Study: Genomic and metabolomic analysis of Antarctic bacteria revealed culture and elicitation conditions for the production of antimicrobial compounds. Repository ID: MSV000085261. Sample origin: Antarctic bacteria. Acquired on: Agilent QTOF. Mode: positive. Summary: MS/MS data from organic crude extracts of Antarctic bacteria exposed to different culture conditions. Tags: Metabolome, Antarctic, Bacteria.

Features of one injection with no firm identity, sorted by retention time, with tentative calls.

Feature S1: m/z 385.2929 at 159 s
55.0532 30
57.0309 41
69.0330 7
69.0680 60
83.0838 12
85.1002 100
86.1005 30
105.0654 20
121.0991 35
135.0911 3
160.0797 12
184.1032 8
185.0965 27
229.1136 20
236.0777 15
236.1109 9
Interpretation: [M+Na]+ of C20H42O5; probably 3,6,9,12-Tetraoxatetracosan-1-ol, CCCCCCCCCCCCOCCOCCOCCOCCO or a near isomer. Class: Organooxygen compounds. This ion alone may not settle the call. Estimated probability 0.84.
Peak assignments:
  55.0532 = C4H7+
  69.0330 = C4H5O+
  69.0680 = C5H9+
  83.0838 = C6H11+
  85.1002 = C6H13+

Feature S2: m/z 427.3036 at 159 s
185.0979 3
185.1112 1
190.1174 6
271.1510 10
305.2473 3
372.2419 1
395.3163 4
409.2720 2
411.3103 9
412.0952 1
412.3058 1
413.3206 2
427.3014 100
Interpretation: Ranked ion formulas (unconfirmed): C24H43O6+ (score 0.46, explains 62%).

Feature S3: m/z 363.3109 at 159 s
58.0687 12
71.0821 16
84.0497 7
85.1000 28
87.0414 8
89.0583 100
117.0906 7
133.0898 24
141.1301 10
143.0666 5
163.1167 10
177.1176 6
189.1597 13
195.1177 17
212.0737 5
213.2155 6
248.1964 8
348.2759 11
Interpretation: Tentatively 3,6,9,12-Tetraoxatetracosan-1-ol, CCCCCCCCCCCCOCCOCCOCCOCCO or a related isomer (C20H42O5, [M+H]+). A better scan would help confirm this. Estimated probability 0.55.
Ranked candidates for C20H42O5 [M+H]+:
  0.46 3,6,9,12-Tetraoxatetracosan-1-ol, CCCCCCCCCCCCOCCOCCOCCOCCO
  0.03 2-[2-[2-[2-(7-methylundecoxy)ethoxy]ethoxy]ethoxy]ethanol, CCCCC(C)CCCCCCOCCOCCOCCOCCO
  0.03 2-[2-[2-[2-(10-methylundecoxy)ethoxy]ethoxy]ethoxy]ethanol, CC(C)CCCCCCCCCOCCOCCOCCOCCO
  0.48 not listed
Peak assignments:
  85.1000 = C6H13+
  117.0906 = C6H13O2+

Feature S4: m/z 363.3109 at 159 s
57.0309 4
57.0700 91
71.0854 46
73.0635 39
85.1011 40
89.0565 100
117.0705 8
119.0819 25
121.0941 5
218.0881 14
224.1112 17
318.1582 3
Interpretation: [M+H]+ of C20H42O5; probably 3,6,9,12-Tetraoxatetracosan-1-ol, CCCCCCCCCCCCOCCOCCOCCOCCO or a near isomer. Class: Organooxygen compounds. Estimated probability 0.84.
Ranked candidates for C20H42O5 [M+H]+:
  0.84 3,6,9,12-Tetraoxatetracosan-1-ol, CCCCCCCCCCCCOCCOCCOCCOCCO
  0.16 not listed
Peak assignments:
  57.0700 = C4H9+
  71.0854 = C5H11+
  73.0635 = C4H9O+
  85.1011 = C6H13+
  117.0705 = C9H9+

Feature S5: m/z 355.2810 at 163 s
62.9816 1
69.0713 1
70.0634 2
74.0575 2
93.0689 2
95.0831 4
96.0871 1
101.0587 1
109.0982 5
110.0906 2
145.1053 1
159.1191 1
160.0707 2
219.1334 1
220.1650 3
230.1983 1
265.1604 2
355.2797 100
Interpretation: Small ions: 70.0634 C4H8N+, 69.0713 C5H9+.

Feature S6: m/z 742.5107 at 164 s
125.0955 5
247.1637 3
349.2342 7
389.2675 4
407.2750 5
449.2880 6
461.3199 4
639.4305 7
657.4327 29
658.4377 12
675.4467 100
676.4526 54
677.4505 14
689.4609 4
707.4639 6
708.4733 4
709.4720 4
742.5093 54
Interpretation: Tentatively Nigericin, COC1CC(CC2CCC(C)C(C(C)C(=O)O)O2)OC2(OC(C)(C3CCC(C)(C4OC(C5OC(O)(CO)C(C)CC5C)CC4C)O3)CC2C)C1C (C40H68O11, [M+NH4]+). Estimated probability 0.54.
Ranked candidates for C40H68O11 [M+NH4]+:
  0.54 Nigericin, COC1CC(CC2CCC(C)C(C(C)C(=O)O)O2)OC2(OC(C)(C3CCC(C)(C4OC(C5OC(O)(CO)C(C)CC5C)CC4C)O3)CC2C)C1C
  0.18 Abierixin, COC1CC(CC(O)CCC(C)C=C(C)C(=O)O)OC2(OC(C)(C3CCC(C)(C4OC(C5OC(O)(CO)C(C)CC5C)CC4C)O3)CC2C)C1C
  0.28 not listed
Peak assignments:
  125.0955 = C8H13O+
  349.2342 = C21H33O4+
  449.2880 = C26H41O6+
  657.4327 = C39H61O8+ (loss of CH11NO3)
  675.4467 = C39H63O9+ (loss of CH9NO2)
  689.4609 = C40H65O9+ (loss of 2 H2O + NH3)
  707.4639 = C40H67O10+ (loss of H2O + NH3)
  742.5093 = C40H72NO11+ precursor

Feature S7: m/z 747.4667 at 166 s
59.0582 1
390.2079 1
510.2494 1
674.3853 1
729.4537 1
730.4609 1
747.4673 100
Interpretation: Tentative composition C40H68NaO11+. A better scan would help confirm this.

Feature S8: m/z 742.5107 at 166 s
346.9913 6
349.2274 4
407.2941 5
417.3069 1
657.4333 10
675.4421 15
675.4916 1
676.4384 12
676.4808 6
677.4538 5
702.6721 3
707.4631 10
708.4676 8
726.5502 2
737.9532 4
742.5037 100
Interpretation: Tentative composition C40H72NO11+. A better scan would help confirm this. Estimated probability 0.78.
Peak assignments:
  407.2941 = C28H39O2+
  657.4333 = C39H61O8+ (loss of CH11NO3)
  675.4421 = C39H63O9+ (loss of CH9NO2)
  676.4384 = C38H62NO9+ (loss of C2H10O2)
  676.4808 = C39H66NO8+ (loss of CH6O3)
  677.4538 = C39H65O9+ (loss of CH7NO2)
  708.4676 = C39H66NO10+ (loss of CH6O)
  742.5037 = C40H72NO11+ precursor

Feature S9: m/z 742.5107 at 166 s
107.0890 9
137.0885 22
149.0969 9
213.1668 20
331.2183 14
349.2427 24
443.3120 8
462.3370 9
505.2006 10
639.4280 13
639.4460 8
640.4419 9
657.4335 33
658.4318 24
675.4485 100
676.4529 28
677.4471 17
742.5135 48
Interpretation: Tentative composition C40H72NO11+. Estimated probability 0.68.
Peak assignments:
  149.0969 = C10H13O+
  462.3370 = C24H48NO7+
  639.4280 = C39H59O7+
  639.4460 = C36H63O9+
  640.4419 = C35H62NO9+
  657.4335 = C39H61O8+ (loss of CH11NO3)
  658.4318 = C38H60NO8+ (loss of C2H12O3)
  675.4485 = C39H63O9+ (loss of CH9NO2)
  742.5135 = C40H72NO11+ precursor

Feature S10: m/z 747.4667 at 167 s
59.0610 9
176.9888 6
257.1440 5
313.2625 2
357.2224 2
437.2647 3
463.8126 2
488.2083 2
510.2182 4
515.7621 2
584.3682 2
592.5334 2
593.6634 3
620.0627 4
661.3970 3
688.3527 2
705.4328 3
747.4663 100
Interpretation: Tentative composition C40H68NaO11+. A better scan would help confirm this.

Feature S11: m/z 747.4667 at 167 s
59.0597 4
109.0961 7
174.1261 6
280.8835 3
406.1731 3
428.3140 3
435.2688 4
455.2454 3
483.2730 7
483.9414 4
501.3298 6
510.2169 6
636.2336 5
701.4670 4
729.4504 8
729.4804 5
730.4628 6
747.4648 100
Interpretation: Tentative composition C40H68NaO11+. A better scan would help confirm this.

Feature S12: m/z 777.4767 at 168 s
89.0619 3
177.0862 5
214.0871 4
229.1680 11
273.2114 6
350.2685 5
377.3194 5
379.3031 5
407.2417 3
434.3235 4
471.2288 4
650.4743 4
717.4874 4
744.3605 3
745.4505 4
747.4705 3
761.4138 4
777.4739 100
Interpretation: Losses from the precursor: CH2O to 747.4705, CH4O to 745.4505.

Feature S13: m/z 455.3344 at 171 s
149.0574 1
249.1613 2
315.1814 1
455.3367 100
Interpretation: Tentative composition C24H48NaO6+. A better scan would help confirm this. Estimated probability 0.81.

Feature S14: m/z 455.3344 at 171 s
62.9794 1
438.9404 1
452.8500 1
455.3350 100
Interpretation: Tentative composition C24H48NaO6+. A better scan would help confirm this.

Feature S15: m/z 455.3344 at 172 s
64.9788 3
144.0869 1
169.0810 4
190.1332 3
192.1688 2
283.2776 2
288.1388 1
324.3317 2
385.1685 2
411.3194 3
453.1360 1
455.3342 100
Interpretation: Tentative composition C24H48NaO6+. A better scan would help confirm this.

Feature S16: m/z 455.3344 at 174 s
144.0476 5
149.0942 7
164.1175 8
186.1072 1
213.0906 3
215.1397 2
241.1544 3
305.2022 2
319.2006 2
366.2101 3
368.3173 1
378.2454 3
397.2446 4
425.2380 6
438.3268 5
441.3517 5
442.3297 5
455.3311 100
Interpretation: Tentative composition C24H48NaO6+. A better scan would help confirm this.

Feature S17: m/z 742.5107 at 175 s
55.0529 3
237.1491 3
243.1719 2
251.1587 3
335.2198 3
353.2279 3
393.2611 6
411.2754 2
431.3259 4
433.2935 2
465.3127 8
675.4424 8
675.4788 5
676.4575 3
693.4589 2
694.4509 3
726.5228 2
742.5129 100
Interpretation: Tentative composition C40H72NO11+. A better scan would help confirm this. Estimated probability 0.78.
Peak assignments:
  55.0529 = C4H7+
  237.1491 = C14H21O3+
  243.1719 = C17H23O+
  335.2198 = C20H31O4+
  393.2611 = C23H37O5+
  411.2754 = C23H39O6+
  433.2935 = C26H41O5+
  675.4424 = C39H63O9+ (loss of CH9NO2)
  676.4575 = C35H66NO11+ (loss of C5H6)
  693.4589 = C39H65O10+ (loss of CH7NO)
  694.4509 = C38H64NO10+ (loss of C2H8O)
  742.5129 = C40H72NO11+ precursor

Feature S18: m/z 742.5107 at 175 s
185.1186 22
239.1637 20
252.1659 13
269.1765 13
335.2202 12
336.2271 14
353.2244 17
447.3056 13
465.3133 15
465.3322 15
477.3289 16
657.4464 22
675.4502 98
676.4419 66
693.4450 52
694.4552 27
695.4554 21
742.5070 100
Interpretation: Tentative composition C40H72NO11+. A better scan would help confirm this. Estimated probability 0.65.
Peak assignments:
  239.1637 = C14H23O3+
  335.2202 = C20H31O4+
  353.2244 = C27H29+
  447.3056 = C27H43O5+
  675.4502 = C39H63O9+ (loss of CH9NO2)
  676.4419 = C38H62NO9+ (loss of C2H10O2)
  694.4552 = C38H64NO10+ (loss of C2H8O)
  742.5070 = C40H72NO11+ precursor

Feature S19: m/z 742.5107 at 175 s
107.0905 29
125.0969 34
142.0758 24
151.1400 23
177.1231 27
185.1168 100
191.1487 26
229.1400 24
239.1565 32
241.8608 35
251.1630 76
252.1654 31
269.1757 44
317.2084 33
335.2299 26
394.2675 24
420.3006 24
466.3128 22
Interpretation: Tentative composition C40H72NO11+. A better scan would help confirm this. Estimated probability 0.74.
Peak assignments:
  125.0969 = C8H13O+
  185.1168 = C10H17O3+
  251.1630 = C15H23O3+
  269.1757 = C15H25O4+
  317.2084 = C20H29O3+
  466.3128 = C26H44NO6+

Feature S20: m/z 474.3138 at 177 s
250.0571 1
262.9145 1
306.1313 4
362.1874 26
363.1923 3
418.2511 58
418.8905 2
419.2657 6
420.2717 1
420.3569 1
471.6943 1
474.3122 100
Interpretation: Tentative composition C28H45NO3P+. Estimated probability 0.53.
Ranked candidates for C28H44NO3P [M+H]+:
  0.13 CC(C)(C)c1ccc(OP(N)(=O)Oc2ccc(C(C)(C)C)cc2C(C)(C)C)c(C(C)(C)C)c1 (in silico)
  0.87 not listed
Peak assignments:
  362.1874 = C20H29NO3P+
  418.2511 = C24H37NO3P+ (loss of C4H8)
  419.2657 = C25H40O3P+ (loss of C3H5N)
  474.3122 = C28H45NO3P+ precursor

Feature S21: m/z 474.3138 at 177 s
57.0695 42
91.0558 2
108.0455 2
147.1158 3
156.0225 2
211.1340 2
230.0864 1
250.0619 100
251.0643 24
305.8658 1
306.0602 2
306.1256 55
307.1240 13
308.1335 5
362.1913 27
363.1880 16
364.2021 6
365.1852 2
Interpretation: Likely formula C28H44NO3P ([M+H]+, ion C28H45NO3P+). Class: Benzene and substituted derivatives. Estimated probability 0.75.
Ranked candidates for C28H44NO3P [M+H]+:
  0.18 CC(C)(C)c1ccc(OP(N)(=O)Oc2ccc(C(C)(C)C)cc2C(C)(C)C)c(C(C)(C)C)c1 (in silico)
  0.82 not listed
Peak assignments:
  57.0695 = C4H9+
  306.1256 = C16H21NO3P+
  364.2021 = C20H31NO3P+

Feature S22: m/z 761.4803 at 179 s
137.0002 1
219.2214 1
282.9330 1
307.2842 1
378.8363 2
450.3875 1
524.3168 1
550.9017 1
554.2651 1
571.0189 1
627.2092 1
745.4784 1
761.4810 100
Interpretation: The ion is C41H70NaO11+. This ion alone may not settle the call.

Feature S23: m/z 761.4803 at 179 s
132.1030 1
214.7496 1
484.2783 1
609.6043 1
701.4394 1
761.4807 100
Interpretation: The ion is C41H70NaO11+. This ion alone may not settle the call.

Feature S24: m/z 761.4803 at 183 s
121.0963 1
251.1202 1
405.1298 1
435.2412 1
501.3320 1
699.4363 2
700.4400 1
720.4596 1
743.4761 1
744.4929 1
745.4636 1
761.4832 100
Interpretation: The ion is C41H70NaO11+. This ion alone may not settle the call.

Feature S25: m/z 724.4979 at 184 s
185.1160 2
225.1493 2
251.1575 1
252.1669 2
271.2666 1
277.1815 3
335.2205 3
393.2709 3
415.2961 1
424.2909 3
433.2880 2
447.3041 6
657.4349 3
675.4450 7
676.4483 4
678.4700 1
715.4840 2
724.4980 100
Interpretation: Tentative composition C40H70NO10+. This ion alone may not settle the call. Estimated probability 0.70.
Peak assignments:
  185.1160 = C10H17O3+
  225.1493 = C13H21O3+
  335.2205 = C20H31O4+
  424.2909 = C20H42NO8+
  657.4349 = C39H61O8+ (loss of CH9NO2)
  675.4450 = C39H63O9+ (loss of CH7NO)
  724.4980 = C40H70NO10+ precursor
